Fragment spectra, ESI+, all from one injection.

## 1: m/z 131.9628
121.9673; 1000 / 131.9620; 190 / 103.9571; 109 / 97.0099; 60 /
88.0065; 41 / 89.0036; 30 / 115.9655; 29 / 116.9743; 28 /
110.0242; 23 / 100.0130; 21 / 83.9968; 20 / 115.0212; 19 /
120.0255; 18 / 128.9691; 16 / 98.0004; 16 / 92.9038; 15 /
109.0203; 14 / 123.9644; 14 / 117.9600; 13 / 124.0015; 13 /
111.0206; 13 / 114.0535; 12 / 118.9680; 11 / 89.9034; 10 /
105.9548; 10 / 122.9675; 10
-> Reads as inorganic or metal-containing ion. Confidence 0.80. Observed at 11.9 min.

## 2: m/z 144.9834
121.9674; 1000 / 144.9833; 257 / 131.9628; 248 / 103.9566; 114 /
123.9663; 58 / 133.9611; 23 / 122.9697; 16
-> Ion formula probably C5H2N2NaS+. This spectrum alone may not be enough to confirm it. Much of the strong signal is not assigned to this ion. Observed at 11.9 min.

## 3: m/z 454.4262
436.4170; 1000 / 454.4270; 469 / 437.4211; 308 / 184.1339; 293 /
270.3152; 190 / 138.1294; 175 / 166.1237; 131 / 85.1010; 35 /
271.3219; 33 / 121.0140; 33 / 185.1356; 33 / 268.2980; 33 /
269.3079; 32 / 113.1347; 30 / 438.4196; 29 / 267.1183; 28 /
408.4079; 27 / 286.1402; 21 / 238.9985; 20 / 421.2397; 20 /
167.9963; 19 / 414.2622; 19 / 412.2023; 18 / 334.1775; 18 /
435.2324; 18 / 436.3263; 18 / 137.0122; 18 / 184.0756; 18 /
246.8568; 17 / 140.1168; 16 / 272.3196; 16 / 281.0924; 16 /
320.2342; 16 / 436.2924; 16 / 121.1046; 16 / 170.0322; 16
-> Neutral losses: H2O to 436.4170. The ion is C28H56NO3+. This scan alone may not settle the call. Confidence 0.93. Observed at 11.9 min.

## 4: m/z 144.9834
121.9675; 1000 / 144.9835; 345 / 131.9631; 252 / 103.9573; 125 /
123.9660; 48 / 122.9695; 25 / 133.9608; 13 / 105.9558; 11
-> Ion formula probably C5H2N2NaS+. This spectrum alone may not be enough to confirm it. Much of the strong signal is not assigned to this ion. Observed at 11.9 min.

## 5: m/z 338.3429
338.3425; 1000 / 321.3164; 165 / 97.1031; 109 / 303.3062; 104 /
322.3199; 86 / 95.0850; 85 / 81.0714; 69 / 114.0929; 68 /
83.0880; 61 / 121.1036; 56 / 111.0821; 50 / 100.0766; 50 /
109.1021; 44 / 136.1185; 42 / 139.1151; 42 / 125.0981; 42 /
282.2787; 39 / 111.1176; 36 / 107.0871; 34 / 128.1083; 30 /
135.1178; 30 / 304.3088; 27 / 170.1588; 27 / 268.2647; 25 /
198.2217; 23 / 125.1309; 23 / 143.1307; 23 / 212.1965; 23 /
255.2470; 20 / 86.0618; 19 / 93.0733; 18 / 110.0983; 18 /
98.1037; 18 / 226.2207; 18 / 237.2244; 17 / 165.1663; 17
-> Neutral losses: H2O + NH3 to 303.3062. Likely the lipid FA 22:1 amide (C22H43NO, [M+H]+). Observed at 11.9 min.

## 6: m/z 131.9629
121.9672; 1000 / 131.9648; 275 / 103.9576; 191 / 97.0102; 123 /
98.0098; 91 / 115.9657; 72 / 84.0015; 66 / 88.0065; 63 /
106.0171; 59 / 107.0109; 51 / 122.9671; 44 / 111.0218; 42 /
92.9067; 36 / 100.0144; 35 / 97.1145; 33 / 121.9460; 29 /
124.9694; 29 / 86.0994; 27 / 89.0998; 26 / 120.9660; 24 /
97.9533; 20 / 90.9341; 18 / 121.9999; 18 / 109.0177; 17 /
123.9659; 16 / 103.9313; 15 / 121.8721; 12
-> Reads as inorganic or metal-containing ion. Confidence 0.80. Observed at 11.9 min.

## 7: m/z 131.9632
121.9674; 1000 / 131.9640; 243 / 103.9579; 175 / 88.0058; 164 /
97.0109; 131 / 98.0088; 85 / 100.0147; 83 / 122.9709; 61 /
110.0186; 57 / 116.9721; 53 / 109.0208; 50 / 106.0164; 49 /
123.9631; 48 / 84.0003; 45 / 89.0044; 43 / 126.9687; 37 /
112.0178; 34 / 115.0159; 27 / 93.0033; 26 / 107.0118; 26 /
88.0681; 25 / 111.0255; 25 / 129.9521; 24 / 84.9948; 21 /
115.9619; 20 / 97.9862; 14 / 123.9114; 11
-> Reads as inorganic or metal-containing ion. Confidence 0.80. Observed at 12.0 min.

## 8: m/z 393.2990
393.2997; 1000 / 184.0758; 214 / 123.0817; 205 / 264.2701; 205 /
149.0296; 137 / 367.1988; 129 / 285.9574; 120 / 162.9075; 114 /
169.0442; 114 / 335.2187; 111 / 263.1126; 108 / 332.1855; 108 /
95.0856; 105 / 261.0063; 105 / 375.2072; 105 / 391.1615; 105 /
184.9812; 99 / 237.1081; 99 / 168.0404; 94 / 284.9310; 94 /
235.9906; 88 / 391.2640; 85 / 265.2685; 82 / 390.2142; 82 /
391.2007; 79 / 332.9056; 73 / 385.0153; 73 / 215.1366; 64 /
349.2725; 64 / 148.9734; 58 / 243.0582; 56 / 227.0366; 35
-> Unassigned. Observed at 12.0 min.

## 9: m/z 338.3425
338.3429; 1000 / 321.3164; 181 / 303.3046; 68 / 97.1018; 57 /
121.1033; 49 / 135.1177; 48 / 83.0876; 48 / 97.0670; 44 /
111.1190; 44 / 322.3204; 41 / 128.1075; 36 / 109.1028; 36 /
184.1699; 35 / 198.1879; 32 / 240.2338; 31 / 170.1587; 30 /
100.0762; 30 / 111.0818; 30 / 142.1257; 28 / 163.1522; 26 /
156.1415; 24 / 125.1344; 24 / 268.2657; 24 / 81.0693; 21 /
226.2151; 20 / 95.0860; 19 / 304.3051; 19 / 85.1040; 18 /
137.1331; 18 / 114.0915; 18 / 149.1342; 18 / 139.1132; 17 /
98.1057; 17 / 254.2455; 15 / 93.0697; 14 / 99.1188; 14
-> Ion C22H44NO+, likely [M+H]+ of C22H43NO; structure open. This scan alone may not settle the call. Confidence 0.93. Observed at 12.0 min.

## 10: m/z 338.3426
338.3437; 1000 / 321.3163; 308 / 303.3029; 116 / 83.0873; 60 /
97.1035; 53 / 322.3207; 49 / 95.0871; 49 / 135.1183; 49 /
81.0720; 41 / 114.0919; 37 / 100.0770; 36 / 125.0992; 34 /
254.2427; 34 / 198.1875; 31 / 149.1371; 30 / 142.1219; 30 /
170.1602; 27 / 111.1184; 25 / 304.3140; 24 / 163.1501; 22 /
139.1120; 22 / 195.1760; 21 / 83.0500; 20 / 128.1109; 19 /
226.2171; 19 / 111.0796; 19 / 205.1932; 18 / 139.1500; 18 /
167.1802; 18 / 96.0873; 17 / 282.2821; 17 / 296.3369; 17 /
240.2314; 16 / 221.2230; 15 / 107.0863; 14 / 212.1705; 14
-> The ion is C22H44NO+. This scan alone may not settle the call. Observed at 12.0 min.

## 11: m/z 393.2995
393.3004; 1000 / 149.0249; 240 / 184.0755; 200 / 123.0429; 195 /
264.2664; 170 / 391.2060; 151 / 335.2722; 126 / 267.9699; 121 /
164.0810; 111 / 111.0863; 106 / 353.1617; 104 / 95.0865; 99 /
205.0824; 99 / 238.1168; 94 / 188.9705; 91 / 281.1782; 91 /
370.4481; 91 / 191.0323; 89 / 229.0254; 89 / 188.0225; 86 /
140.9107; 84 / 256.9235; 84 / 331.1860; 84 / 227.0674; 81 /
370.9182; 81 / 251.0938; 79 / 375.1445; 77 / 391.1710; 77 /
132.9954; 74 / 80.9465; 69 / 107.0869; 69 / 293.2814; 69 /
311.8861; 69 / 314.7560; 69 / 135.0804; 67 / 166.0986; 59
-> Unassigned. Observed at 12.1 min.

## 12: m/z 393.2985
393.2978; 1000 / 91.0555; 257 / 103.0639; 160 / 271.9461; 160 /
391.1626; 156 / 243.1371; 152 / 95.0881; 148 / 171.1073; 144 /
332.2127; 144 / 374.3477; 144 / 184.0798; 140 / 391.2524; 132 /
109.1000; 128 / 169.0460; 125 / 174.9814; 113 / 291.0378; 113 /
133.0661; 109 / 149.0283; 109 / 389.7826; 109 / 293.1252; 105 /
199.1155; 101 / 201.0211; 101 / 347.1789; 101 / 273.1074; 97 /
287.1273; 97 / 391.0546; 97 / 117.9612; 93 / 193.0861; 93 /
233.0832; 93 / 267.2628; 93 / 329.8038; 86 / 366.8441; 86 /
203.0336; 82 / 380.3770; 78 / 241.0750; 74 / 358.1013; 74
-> Ion formula probably C22H42NaO4+. This ion alone may not settle the call. Much of the strong signal is not assigned to this ion. Observed at 12.1 min.

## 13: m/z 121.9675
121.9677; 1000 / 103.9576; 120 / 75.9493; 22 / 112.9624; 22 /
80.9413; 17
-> Reads as inorganic or metal-containing ion. Confidence 0.65. Observed at 12.1 min.

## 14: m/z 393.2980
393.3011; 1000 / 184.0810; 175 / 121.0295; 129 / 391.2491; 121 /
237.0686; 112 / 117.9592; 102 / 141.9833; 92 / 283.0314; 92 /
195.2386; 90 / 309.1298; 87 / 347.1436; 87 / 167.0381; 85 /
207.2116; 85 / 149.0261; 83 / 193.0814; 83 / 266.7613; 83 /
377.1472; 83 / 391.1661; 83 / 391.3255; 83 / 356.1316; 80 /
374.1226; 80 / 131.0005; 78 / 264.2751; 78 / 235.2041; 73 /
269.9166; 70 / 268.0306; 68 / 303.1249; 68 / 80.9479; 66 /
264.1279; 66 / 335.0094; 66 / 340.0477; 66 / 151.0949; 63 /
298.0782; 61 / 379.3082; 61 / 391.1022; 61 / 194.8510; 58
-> Ion formula probably C22H42NaO4+. This ion alone may not settle the call. Observed at 12.1 min.

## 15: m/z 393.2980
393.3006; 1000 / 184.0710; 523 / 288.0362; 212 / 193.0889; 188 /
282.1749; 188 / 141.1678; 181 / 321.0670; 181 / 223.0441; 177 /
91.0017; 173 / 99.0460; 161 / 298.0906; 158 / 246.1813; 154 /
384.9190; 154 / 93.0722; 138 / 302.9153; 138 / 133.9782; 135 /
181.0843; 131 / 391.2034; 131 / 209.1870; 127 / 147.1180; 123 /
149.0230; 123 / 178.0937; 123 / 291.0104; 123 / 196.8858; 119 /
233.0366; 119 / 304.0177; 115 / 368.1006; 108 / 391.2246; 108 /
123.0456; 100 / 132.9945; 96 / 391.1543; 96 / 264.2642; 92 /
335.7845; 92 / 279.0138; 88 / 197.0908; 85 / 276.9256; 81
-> Not annotated. Observed at 12.2 min.

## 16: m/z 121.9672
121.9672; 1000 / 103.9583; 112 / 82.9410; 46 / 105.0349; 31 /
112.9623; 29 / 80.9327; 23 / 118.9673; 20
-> Reads as inorganic or metal-containing ion. Confidence 0.80. Observed at 12.2 min.

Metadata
Sample origin: Mus musculus
Acquired on: maXis 4G
Extract: methanol
Setting: germ-free
Material: peripheral blood plasma
Dose: 10x dilution
Dataset: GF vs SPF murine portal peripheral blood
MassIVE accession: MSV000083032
